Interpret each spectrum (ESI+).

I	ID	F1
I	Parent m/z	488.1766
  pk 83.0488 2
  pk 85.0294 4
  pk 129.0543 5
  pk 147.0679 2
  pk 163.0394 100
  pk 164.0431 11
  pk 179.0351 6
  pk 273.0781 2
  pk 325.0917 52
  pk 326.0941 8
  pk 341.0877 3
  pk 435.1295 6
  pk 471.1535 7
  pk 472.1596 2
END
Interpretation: Tentatively CC1OC(OCC2OC(Oc3ccc4ccc(=O)oc4c3)C(O)C(O)C2O)C(O)C(O)C1O or a related isomer (C21H26O12, [M+NH4]+). Class: Coumarins and derivatives. Eluted at 98 s.
Candidates for C21H26O12 [M+NH4]+, with the chance of each: 0.52 CC1OC(OCC2OC(Oc3ccc4ccc(=O)oc4c3)C(O)C(O)C2O)C(O)C(O)C1O; 0.48 not listed
Assigned peaks: 129.0543 = C6H9O3+; 163.0394 = C9H7O3+; 179.0351 = C9H7O4+; 325.0917 = C15H17O8+; 435.1295 = C21H23O10+ (2 H2O + NH3 lost)

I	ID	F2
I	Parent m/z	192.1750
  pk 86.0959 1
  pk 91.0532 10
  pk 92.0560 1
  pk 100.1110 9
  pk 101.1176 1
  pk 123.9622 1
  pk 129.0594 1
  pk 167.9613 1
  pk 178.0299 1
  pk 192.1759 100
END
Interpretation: Ion formula C13H22N+; adduct and structure open. This scan alone may not settle the call. Eluted at 98 s.

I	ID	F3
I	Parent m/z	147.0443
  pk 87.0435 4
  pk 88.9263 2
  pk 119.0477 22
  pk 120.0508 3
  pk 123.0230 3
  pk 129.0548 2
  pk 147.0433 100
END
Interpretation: Ion formula C9H7O2+; adduct and structure open. This scan alone may not settle the call. Eluted at 97 s.

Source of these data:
Source: Citrus sinensis
Acquired on: maXis 4G
Preparation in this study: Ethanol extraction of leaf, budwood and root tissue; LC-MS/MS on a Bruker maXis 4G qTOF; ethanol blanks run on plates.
Material: Roots
Setting: orchard grove
Disease rating: 4
Extract: ethanol
Strain: Ruby Red scion
Genotype: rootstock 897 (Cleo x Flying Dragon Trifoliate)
Health: Sick
Study: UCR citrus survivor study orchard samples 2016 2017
